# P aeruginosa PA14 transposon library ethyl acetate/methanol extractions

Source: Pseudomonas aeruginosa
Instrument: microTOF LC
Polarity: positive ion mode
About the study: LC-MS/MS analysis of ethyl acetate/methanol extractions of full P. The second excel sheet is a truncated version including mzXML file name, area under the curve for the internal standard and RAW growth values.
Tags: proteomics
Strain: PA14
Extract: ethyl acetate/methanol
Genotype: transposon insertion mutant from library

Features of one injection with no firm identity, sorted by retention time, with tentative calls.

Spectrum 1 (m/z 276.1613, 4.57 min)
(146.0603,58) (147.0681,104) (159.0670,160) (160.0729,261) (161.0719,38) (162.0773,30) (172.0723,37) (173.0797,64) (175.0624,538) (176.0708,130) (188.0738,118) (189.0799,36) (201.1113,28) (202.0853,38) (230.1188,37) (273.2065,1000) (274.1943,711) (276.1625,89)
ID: Tentative composition C16H22NO3+. Some main peaks are unassigned, so the spectrum may be mixed.

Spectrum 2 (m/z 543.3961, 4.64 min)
(185.0825,43) (186.0898,37) (210.0761,39) (210.1592,34) (255.1093,51) (258.1522,66) (260.1737,34) (261.1616,43) (270.1815,287) (270.7624,35) (271.1864,165) (272.2020,1000)(C18H26NO+) (273.2039,286) (284.2075,34) (286.1835,146)(C18H24NO2+) (287.1538,53)(C20H19N2+) (288.1961,217)(C18H26NO2+) (315.1256,50)
ID: Tentative composition C36H51N2O2+.

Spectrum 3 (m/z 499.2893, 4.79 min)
(157.0850,80) (159.0805,72)(C11H11O+) (183.0976,419)(C8H16NaO3+) (211.1310,185) (218.1153,67) (245.0677,69)(C10H13O7+) (284.1754,87) (288.2077,105) (310.1781,75) (329.1552,344)(C14H26NaO7+) (331.1536,75) (350.9160,72) (353.2306,486)(C18H34NaO5+) (354.2336,154) (355.2397,77) (357.1994,77) (366.1221,72) (499.2874,1000)(precursor)
ID: [M+Na]+ of C24H44O9; a weak lead is CCCCCCCC(CC(=O)O)OC(=O)CC(CCCCC)OC1OC(C)C(O)C(O)C1O or something close to it. Class: Fatty Acyls. A better scan would help confirm this.
Ranked candidates for C24H44O9 [M+Na]+: CCCCCCCC(CC(=O)O)OC(=O)CC(CCCCC)OC1OC(C)C(O)C(O)C1O 22% | not listed 78%

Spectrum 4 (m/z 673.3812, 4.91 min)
(101.0610,37) (169.0429,65) (187.0629,47) (211.1299,260)(C10H20NaO3+) (315.1034,930) (316.1021,95) (333.1149,90) (357.1870,62) (381.2594,616) (382.2639,238) (393.0905,31) (409.1732,34) (503.2463,290) (504.2506,70) (527.3205,390) (528.3134,57) (670.4256,37) (673.3782,1000)(precursor)
ID: [M+Na]+ of C32H58O13; a weak lead is Rha-Rha-C10-C10, CCCCCCCC(CC(=O)O)OC(=O)CC(CCCCCCC)OC1OC(C)C(O)C(O)C1OC1OC(C)C(O)C(O)C1O or something close to it.
Ranked candidates for C32H58O13 [M+Na]+: Rha-Rha-C10-C10, CCCCCCCC(CC(=O)O)OC(=O)CC(CCCCCCC)OC1OC(C)C(O)C(O)C1OC1OC(C)C(O)C(O)C1O 64% | CCCCCCCC(CC(=O)O)OC(=O)CC(CCCCCCC)OC1OC(C)C(O)C(OC2OC(C)C(O)C(O)C2O)C1O 6% | CCCCCCCC(CC(=O)O)OC(=O)CC(CCCCCCC)OC1(OC2OC(C)C(O)C(O)C2O)COC(C)C(O)C1O 5% | CCCCCC(C)C(CC(=O)O)OC(=O)CC(OC1OC(C)C(O)C(O)C1OC1OC(C)C(O)C(O)C1O)C(C)CCCCC 4% | not listed 21%

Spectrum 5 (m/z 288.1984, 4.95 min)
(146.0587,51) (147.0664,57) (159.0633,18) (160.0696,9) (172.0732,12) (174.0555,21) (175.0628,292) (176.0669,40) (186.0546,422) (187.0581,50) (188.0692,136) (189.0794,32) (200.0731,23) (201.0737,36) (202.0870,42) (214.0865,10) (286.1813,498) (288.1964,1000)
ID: Likely calcium adduct ion: CaC17H30N+.

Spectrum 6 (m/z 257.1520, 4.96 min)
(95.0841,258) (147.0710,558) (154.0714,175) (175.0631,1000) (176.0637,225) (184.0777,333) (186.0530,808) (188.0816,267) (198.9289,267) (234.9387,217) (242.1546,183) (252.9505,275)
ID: Tentative composition C17H21O2+. This ion alone may not settle the call. Some main peaks are unassigned, so the spectrum may be mixed.

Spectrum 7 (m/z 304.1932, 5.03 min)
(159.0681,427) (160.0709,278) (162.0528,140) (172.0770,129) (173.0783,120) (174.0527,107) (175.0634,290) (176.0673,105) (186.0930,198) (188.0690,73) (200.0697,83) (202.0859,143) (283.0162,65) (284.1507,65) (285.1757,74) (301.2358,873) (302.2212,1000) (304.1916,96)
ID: Tentative composition C18H26NO3+. Some main peaks are unassigned, so the spectrum may be mixed.

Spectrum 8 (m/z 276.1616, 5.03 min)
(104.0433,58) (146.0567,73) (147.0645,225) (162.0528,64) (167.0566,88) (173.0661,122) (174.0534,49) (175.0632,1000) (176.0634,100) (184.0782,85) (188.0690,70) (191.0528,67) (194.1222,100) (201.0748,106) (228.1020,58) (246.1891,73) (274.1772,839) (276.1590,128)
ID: C16H22NO3+; most likely C16H21NO3 as [M+H]+. No structure assigned.
